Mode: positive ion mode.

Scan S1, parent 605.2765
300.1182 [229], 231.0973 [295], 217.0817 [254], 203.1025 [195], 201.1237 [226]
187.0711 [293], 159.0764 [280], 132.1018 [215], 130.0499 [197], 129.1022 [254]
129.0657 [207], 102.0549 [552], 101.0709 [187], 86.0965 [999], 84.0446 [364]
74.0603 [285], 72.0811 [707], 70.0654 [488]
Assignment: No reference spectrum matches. Ranked ion formulas (unconfirmed): C23H45N2O16+ 0.17; C24H41N6O12+ 0.16. Fragments with one fitting formula: 159.0764 C6H11N2O3+, 130.0499 C5H8NO3+, 129.0657 C5H9N2O2+, 102.0549 C4H8NO2+, 101.0709 C4H9N2O+, 86.0965 C5H12N+, 84.0446 C4H6NO+, 74.0603 C3H8NO+, 72.0811 C4H10N+, 70.0654 C4H8N+. Possible markers: 86.0965 (leucine or isoleucine immonium), 84.0446 (glutamate or glutamine fragment), 70.0654 (proline immonium). Elutes at 1.5 min.

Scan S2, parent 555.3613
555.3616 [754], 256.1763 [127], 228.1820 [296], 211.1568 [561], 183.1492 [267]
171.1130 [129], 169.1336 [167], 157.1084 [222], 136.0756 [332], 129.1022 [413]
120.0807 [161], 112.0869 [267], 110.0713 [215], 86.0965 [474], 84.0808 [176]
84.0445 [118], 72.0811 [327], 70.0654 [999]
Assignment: Tentative composition C25H47N8O6+. (p = 0.87). Elutes at 1.7 min.
Peak assignments: 555.3616 C25H47N8O6+ (precursor); 256.1763 C11H22N5O2+; 228.1820 C10H22N5O+; 183.1492 C10H19N2O+; 171.1130 C8H15N2O2+; 169.1336 C9H17N2O+; 157.1084 C6H13N4O+; 112.0869 C5H10N3+; 110.0713 C5H8N3+; 86.0965 C5H12N+; 84.0808 C5H10N+; 84.0445 C4H6NO+; 72.0811 C4H10N+; 70.0654 C4H8N+

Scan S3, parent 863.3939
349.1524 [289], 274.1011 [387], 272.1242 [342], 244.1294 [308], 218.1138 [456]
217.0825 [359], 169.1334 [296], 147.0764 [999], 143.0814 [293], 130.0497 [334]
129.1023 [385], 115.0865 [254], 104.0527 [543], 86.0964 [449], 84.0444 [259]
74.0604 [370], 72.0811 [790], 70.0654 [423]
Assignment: Tentative composition C34H64N8NaO12S2+. This ion alone may not settle the call. (p = 0.59). Elutes at 1.7 min.
Peak assignments: 169.1334 C9H17N2O+; 147.0764 C5H11N2O3+; 143.0814 C6H11N2O2+; 130.0497 C5H8NO3+; 115.0865 C5H11N2O+; 104.0527 C4H10NS+; 86.0964 C5H12N+; 84.0444 C4H6NO+; 74.0604 C3H8NO+; 72.0811 C4H10N+; 70.0654 C4H8N+

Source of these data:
Source: Mus musculus
MS platform: Q Exactive
Material: feces
Method: C18 UHPLC, Q Exactive, positive mode
Strain: C57BL/6N
Title: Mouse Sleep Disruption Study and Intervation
